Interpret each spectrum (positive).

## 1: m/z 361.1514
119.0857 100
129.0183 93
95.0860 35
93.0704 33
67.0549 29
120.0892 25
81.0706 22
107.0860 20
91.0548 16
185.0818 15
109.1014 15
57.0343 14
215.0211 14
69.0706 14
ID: Fragments with one fitting formula: 119.0857 C9H11+, 109.1014 C8H13+, 107.0860 C8H11+, 95.0860 C7H11+, 93.0704 C7H9+, 91.0548 C7H7+, 81.0706 C6H9+, 69.0706 C5H9+, 67.0549 C5H7+, 57.0343 C3H5O+. Commonly read as 91.0548 (benzyl or tropylium), though other structures fit. Tentative formulas, best first: C17H21N4O5+ (score 0.11, explains 92%). Eluted at 18.0 min.

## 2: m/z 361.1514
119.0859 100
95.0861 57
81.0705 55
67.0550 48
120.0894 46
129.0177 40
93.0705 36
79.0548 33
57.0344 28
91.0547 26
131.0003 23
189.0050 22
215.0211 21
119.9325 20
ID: Fragments with one fitting formula: 119.0859 C9H11+, 95.0861 C7H11+, 93.0705 C7H9+, 91.0547 C7H7+, 81.0705 C6H9+, 79.0548 C6H7+, 67.0550 C5H7+. Commonly read as 91.0547 (benzyl or tropylium), though other structures fit. Eluted at 18.0 min.

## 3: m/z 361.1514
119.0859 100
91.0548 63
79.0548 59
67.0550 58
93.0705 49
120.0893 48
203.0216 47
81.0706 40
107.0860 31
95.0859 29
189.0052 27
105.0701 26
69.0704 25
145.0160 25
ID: Fragments with one fitting formula: 119.0859 C9H11+, 107.0860 C8H11+, 105.0701 C8H9+, 95.0859 C7H11+, 93.0705 C7H9+, 91.0548 C7H7+, 81.0706 C6H9+, 79.0548 C6H7+, 69.0704 C5H9+, 67.0550 C5H7+. Commonly read as 91.0548 (benzyl or tropylium), though other structures fit. Eluted at 18.0 min.

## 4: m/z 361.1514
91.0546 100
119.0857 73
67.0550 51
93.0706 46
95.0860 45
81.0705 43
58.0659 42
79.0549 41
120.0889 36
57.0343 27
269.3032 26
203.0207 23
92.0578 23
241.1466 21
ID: Fragments with one fitting formula: 119.0857 C9H11+, 95.0860 C7H11+, 93.0706 C7H9+, 91.0546 C7H7+, 81.0705 C6H9+, 79.0549 C6H7+, 67.0550 C5H7+, 58.0659 C3H8N+, 57.0343 C3H5O+. Commonly read as 91.0546 (benzyl or tropylium), though other structures fit. Eluted at 18.0 min.

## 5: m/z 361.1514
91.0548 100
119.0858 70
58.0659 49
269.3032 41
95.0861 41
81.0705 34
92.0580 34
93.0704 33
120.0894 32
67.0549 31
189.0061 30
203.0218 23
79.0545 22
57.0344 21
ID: Fragments with one fitting formula: 119.0858 C9H11+, 95.0861 C7H11+, 93.0704 C7H9+, 91.0548 C7H7+, 81.0705 C6H9+, 79.0545 C6H7+, 67.0549 C5H7+. Commonly read as 91.0548 (benzyl or tropylium), though other structures fit. Eluted at 18.0 min.

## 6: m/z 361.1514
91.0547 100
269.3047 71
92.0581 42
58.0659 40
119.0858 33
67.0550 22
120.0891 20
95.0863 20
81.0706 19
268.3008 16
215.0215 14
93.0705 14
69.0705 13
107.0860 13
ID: Fragments with one fitting formula: 119.0858 C9H11+, 107.0860 C8H11+, 95.0863 C7H11+, 93.0705 C7H9+, 91.0547 C7H7+, 81.0706 C6H9+, 69.0705 C5H9+, 67.0550 C5H7+, 58.0659 C3H8N+. Commonly read as 91.0547 (benzyl or tropylium), though other structures fit. Eluted at 18.1 min.

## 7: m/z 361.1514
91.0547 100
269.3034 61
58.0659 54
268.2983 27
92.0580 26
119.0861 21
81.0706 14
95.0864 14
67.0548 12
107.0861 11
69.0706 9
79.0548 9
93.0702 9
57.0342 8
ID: Fragments with one fitting formula: 119.0861 C9H11+, 107.0861 C8H11+, 95.0864 C7H11+, 93.0702 C7H9+, 91.0547 C7H7+, 81.0706 C6H9+, 79.0548 C6H7+, 69.0706 C5H9+, 67.0548 C5H7+, 58.0659 C3H8N+, 57.0342 C3H5O+. Commonly read as 91.0547 (benzyl or tropylium), though other structures fit. Eluted at 18.1 min.

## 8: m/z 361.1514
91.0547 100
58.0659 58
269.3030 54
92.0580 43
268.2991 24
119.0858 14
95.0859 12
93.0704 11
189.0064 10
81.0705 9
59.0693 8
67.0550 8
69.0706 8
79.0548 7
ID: Fragments with one fitting formula: 119.0858 C9H11+, 95.0859 C7H11+, 93.0704 C7H9+, 91.0547 C7H7+, 81.0705 C6H9+, 79.0548 C6H7+, 69.0706 C5H9+, 67.0550 C5H7+, 58.0659 C3H8N+. Commonly read as 91.0547 (benzyl or tropylium), though other structures fit. Eluted at 18.1 min.

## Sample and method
Species: Caenorhabditis elegans
Acquired on: Q Exactive HF
Study design: Comparative metabolomics of C. elegans mutants lacking lysosome-related organelles (glo-1) or carboxylesterases (cest genes) against wild type, to find which modular ascarosides and glucosides depend on them. Worm body (endo) and spent medium (exo) extracts were analysed.
Material: spent medium (exo-metabolome)
Method: MS2 acquisition: prm
Genotype: wild type (N2)
Dataset: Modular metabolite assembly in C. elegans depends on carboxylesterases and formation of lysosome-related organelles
